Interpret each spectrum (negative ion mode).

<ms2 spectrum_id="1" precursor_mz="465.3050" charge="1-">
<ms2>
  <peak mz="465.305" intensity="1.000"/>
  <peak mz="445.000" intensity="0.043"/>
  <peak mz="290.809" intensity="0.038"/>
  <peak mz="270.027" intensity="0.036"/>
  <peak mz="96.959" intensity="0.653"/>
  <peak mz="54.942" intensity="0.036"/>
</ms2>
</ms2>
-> The ion is C27H45O4S-. Retention time: 6.4 min.

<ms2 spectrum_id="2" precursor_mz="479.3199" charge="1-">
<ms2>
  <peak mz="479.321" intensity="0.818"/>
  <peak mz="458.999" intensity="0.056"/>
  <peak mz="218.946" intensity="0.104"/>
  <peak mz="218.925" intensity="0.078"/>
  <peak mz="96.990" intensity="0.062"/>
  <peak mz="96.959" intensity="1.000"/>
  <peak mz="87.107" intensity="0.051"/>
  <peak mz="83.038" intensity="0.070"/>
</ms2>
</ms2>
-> Ion formula probably C28H47O4S-. Retention time: 6.5 min.

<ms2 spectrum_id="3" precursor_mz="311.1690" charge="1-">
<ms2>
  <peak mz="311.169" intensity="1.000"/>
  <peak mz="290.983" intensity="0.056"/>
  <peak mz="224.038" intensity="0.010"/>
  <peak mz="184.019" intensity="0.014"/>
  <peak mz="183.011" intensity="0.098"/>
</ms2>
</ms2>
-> The ion is C17H27O3S-. Retention time: 6.6 min.

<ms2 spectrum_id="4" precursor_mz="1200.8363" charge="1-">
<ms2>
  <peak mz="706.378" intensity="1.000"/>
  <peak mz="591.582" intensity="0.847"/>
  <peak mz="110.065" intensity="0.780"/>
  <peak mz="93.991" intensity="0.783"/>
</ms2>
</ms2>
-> Tentatively CC=CCC(C)C(O)C1C(=O)NC(CC)C(=O)N(C)CC(=O)N(C)C(C(C)CC)C(=O)NC(C(C)C)C(=O)N(C)C(CC(C)C)C(=O)NC(C)C(=O)NC(C)C(=O)N(C)C(CC(C)C)C(=O)N(C)C(CC(C)C)C(=O)N(C)C(C(C)C)C(=O)N1C or a related isomer (C62H111N11O12, [M-H]-). Retention time: 6.6 min.

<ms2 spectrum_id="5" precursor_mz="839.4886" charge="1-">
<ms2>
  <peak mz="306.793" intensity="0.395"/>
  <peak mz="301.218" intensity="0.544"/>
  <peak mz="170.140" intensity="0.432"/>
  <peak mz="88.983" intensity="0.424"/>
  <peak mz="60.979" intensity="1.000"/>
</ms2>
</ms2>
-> The ion is C48H72O10P-. This scan alone may not settle the call. Much of the strong signal is not assigned to this ion. Retention time: 6.7 min.

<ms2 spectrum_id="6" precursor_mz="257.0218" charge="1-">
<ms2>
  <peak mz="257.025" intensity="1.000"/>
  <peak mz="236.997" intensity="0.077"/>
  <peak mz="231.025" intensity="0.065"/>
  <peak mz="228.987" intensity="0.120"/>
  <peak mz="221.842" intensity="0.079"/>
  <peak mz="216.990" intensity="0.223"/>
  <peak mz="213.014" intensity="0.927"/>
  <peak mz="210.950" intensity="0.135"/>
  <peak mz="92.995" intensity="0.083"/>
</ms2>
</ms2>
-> Reads as nickel adduct ion (NiC6H16N2O3Cl-). This scan alone may not settle the call. Retention time: 6.7 min.

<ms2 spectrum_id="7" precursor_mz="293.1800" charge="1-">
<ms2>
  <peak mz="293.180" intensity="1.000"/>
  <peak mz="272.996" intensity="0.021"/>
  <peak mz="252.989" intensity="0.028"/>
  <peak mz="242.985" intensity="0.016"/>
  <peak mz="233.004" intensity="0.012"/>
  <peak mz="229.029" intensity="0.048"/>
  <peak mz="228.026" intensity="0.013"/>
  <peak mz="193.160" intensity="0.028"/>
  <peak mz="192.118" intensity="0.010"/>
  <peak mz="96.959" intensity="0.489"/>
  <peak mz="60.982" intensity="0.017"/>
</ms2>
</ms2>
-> C14H29O4S-; most likely C14H30O4S as [M-H]-. No structure assigned. Retention time: 6.7 min.

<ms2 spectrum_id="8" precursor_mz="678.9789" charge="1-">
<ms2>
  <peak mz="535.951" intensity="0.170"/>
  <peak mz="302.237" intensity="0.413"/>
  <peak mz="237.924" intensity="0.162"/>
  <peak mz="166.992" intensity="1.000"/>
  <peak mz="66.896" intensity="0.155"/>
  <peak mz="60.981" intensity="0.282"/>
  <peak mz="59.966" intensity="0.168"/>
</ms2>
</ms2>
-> Reads as inorganic or metal-containing ion. This scan alone may not settle the call. Retention time: 6.8 min.

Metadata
Organism: Mus musculus
Instrument: Thermo Q Exactive HF-X Orbitrap
Method: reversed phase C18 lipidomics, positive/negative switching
Material: liver
Extract: water/methanol/MTBE liquid-liquid partition
Genotype: p53 K316P mutant
Strain: C57BL/6J
Sample metadata: chromatography: Reversed phase; Acquity BEH C18 (100 x 2.1mm, 1.7um)
Title: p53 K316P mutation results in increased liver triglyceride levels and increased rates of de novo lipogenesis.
